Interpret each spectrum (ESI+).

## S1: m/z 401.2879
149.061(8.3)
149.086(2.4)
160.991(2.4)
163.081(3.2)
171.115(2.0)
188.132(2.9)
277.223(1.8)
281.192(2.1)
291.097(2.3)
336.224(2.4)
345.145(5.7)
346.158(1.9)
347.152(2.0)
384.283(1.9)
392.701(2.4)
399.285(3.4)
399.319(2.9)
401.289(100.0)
Tentative composition C20H42NaO6+. Another ion of the same compound would help confirm this. Retention 335 s.

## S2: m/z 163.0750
91.055(5.8) "C7H7+ loss of C3H4O2"
98.995(3.8)
105.033(13.5) "C7H5O+ loss of C3H6O"
106.035(4.5)
107.049(7.1) "C7H7O+ loss of C3H4O"
107.080(3.7)
119.049(12.1) "C8H7O+ loss of C2H4O"
120.051(3.5)
136.989(2.5)
145.067(5.8)
163.075(100.0) "C10H11O2+ (precursor)"
C10H11O2+; most likely C10H10O2 as [M+H]+. No structure assigned. Estimated probability 0.87. Retention 337 s.
Possible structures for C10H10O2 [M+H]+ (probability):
4-[(1E)-3-hydroxybuta-1,3-dienyl]phenol, C=C(O)C=Cc1ccc(O)cc1 0.10
Benzoylacetone, CC(=O)CC(=O)c1ccccc1 0.04
2,3,4,5-tetrahydro-1-benzoxepin-3-one, O=C1CCc2ccccc2OC1 0.04
something else 0.82

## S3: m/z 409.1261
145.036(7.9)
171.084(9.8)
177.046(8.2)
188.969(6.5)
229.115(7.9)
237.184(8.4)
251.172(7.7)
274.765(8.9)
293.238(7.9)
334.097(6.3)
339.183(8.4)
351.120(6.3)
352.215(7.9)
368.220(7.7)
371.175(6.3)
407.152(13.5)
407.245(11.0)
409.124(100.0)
Tentative composition C21H22NaO7+. A better scan would help confirm this. Retention 337 s.

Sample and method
Source: Homo sapiens
MS platform: maXis
Material: feces
Project: Danone fermentation study
